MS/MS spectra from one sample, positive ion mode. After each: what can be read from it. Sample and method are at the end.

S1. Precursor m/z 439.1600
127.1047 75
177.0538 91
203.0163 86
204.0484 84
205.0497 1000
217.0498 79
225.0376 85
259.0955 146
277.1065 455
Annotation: Likely formula C21H26O10 ([M+H]+, ion C21H27O10+). Confidence 0.85.
Annotated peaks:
  177.0538 C10H9O3+
  205.0497 C11H9O4+
  217.0498 C12H9O4+
  277.1065 C15H17O5+

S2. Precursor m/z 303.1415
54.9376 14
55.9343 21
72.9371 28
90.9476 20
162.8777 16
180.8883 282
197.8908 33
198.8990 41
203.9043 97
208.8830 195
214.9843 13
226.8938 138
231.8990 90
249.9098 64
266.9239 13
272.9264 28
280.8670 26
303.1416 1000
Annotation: Tentative composition C12H24NaO7+. Another ion of the same compound would help confirm this.

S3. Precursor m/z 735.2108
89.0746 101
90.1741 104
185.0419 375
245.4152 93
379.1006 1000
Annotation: Composition C32H40NaO18+; not identified further. Confidence 0.96.
Annotated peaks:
  185.0419 C6H10NaO5+
  379.1006 C16H20NaO9+

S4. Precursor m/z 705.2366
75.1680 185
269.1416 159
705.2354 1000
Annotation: Tentative composition C32H42NaO16+. Another ion of the same compound would help confirm this.

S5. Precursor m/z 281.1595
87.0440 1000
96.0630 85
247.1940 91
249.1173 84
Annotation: Tentative composition C12H25O7+. Confidence 0.81.
Annotated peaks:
  87.0440 C4H7O2+

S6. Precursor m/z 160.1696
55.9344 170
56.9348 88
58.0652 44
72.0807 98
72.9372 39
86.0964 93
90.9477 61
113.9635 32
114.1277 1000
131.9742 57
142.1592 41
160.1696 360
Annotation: Tentative composition C9H22NO+. This spectrum alone may not be enough to confirm it. Confidence 0.84.
Candidates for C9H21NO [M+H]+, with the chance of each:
  4-[butyl(methyl)amino]butan-2-ol, CCCCN(C)CCC(C)O (in silico), p=0.11
  something else, p=0.89
Annotated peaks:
  58.0652 C3H8N+
  72.0807 C4H10N+
  86.0964 C5H12N+
  114.1277 C7H16N+
  142.1592 C9H20N+
  160.1696 C9H22NO+ precursor

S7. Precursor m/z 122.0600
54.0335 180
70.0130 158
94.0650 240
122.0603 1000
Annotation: Likely formula C7H7NO ([M+H]+, ion C7H8NO+). Confidence 0.89.
Candidates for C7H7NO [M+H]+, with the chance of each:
  Formanilide, O=CNc1ccccc1, p=0.27
  something else, p=0.73
Annotated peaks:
  54.0335 C3H4N+
  94.0650 C6H8N+
  122.0603 C7H8NO+ precursor

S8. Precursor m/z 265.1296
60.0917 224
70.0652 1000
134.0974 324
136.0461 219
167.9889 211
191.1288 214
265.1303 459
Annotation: Neutral losses: C2H2O3 to 191.1288. Small ions: 70.0652 C4H8N+. Commonly read as 70.0652 (proline immonium), though other structures fit.

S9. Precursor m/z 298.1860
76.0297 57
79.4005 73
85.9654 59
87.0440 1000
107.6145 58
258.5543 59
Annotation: Tentative composition C12H28NO7+. Another ion of the same compound would help confirm this. Confidence 0.78.
Annotated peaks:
  87.0440 C4H7O2+

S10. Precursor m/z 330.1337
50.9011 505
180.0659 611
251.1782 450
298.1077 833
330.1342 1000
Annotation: Tentative composition C18H20NO5+. Confidence 0.88.
Candidates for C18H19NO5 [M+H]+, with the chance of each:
  methyl 4,5-dimethoxy-2-[(2-phenylacetyl)amino]benzoate, COC(=O)c1cc(OC)c(OC)cc1NC(=O)Cc1ccccc1, p=0.24
  COC(=O)c1c(C)nc(C)c(C(=O)OC)c1-c1ccc(OC)cc1, p=0.06
  something else, p=0.70
Annotated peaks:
  180.0659 C9H10NO3+
  298.1077 C17H16NO4+
  330.1342 C18H20NO5+ precursor

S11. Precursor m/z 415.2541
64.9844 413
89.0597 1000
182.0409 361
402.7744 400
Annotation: [M+H]+ of C18H38O10; best candidate, uncertain: Nonaethylene glycol, OCCOCCOCCOCCOCCOCCOCCOCCOCCO.

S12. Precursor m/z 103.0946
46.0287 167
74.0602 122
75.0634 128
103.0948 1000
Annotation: Composition C5H12NO+; not identified further. The selected precursor is its M+1 isotope peak. Confidence 0.95.

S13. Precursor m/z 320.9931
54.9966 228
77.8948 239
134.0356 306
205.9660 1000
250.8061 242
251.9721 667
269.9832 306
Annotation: Likely inorganic or metal-containing ion. Confidence 0.65.

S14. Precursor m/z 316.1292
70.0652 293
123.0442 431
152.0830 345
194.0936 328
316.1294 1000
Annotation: Likely formula C16H17N3O4 ([M+H]+, ion C16H18N3O4+). Confidence 0.89.
Annotated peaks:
  70.0652 C4H8N+
  123.0442 C7H7O2+
  152.0830 C9H12O2+•
  194.0936 C11H14O3+•
  316.1294 C16H18N3O4+ precursor

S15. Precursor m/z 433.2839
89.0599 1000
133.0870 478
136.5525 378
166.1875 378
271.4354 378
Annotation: Composition C18H42NO10+; not identified further. The selected precursor is its M+1 isotope peak.

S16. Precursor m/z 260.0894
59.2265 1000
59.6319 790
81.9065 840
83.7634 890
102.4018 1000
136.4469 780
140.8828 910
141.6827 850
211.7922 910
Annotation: Composition C12H15NNaO4+; not identified further. Another ion of the same compound would help confirm this. Much of the strong signal is not assigned to this ion.

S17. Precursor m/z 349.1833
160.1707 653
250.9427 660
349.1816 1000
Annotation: Composition C14H30NaO8+; not identified further. Another ion of the same compound would help confirm this.

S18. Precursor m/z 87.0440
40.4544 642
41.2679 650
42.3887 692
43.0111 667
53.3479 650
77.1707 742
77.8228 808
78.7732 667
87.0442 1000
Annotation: Composition C4H7O2+; not identified further. May be an in-source fragment. Much of the strong signal is not assigned to this ion.

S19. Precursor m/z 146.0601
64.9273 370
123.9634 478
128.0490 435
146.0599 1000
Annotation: Composition C9H8NO+; not identified further.

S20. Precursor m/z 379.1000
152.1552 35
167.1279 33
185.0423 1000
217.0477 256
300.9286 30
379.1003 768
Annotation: Likely formula C16H20O9 ([M+Na]+, ion C16H20NaO9+). Confidence 0.90.
Candidates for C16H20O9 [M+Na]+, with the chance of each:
  COc1cc(C=CC(=O)O)ccc1OC1OC(CO)C(O)C(O)C1O, p=0.30
  COc1ccc(C=CC(=O)O)cc1OC1OC(CO)C(O)C(O)C1O, p=0.11
  COc1ccc(C=CC(=O)O)c(OC2OC(CO)C(O)C(O)C2O)c1, p=0.08
  something else, p=0.51
Annotated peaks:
  185.0423 C6H10NaO5+
  217.0477 C10H10NaO4+
  379.1003 C16H20NaO9+ precursor

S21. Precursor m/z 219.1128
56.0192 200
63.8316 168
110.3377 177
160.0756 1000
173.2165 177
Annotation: Likely formula C12H14N2O2 ([M+H]+, ion C12H15N2O2+). Confidence 0.89.
Candidates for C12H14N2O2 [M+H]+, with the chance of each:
  N-Acetylserotonin, CC(=O)NCCc1c[nH]c2ccc(O)cc12, p=0.27
  something else, p=0.73
Annotated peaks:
  160.0756 C10H10NO+

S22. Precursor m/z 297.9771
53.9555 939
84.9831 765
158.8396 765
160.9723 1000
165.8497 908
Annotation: Likely inorganic or metal-containing ion. Confidence 0.65.

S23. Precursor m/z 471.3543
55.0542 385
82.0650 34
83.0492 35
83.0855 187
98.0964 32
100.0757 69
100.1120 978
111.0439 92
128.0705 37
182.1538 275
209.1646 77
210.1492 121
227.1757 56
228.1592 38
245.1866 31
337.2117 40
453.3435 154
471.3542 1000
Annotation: [M+H]+ of C24H46N4O5; best candidate, uncertain: NCCCCCCNC(=O)CCCCC(=O)NCCCCCCNC(=O)CCCCC(=O)O. Confidence 0.62.
Candidates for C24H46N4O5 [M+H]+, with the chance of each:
  NCCCCCCNC(=O)CCCCC(=O)NCCCCCCNC(=O)CCCCC(=O)O, p=0.62
  something else, p=0.38
Annotated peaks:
  55.0542 C4H7+
  83.0855 C6H11+
  100.0757 C5H10NO+
  100.1120 C6H14N+
  111.0439 C6H7O2+
  182.1538 C11H20NO+
  209.1646 C12H21N2O+
  210.1492 C12H20NO2+
  227.1757 C12H23N2O2+
  453.3435 C24H45N4O4+
  471.3542 C24H47N4O5+ precursor

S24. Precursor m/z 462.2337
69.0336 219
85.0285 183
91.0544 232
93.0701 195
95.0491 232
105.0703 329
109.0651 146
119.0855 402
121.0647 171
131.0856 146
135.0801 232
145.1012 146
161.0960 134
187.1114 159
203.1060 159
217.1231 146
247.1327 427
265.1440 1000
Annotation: Likely formula C21H32O10 ([M+NH4]+, ion C21H36NO10+). Confidence 0.79.
Annotated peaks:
  69.0336 C4H5O+
  85.0285 C4H5O2+
  91.0544 C7H7+
  93.0701 C7H9+
  95.0491 C6H7O+
  105.0703 C8H9+
  109.0651 C7H9O+
  119.0855 C9H11+
  121.0647 C8H9O+
  131.0856 C10H11+
  135.0801 C9H11O+
  145.1012 C11H13+
  161.0960 C11H13O+
  187.1114 C13H15O+
  203.1060 C13H15O2+
  217.1231 C14H17O2+
  247.1327 C15H19O3+
  265.1440 C15H21O4+

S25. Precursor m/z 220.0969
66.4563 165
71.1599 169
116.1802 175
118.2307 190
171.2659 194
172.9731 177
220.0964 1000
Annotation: Composition C12H14NO3+; not identified further. Another ion of the same compound would help confirm this. Much of the strong signal is not assigned to this ion.
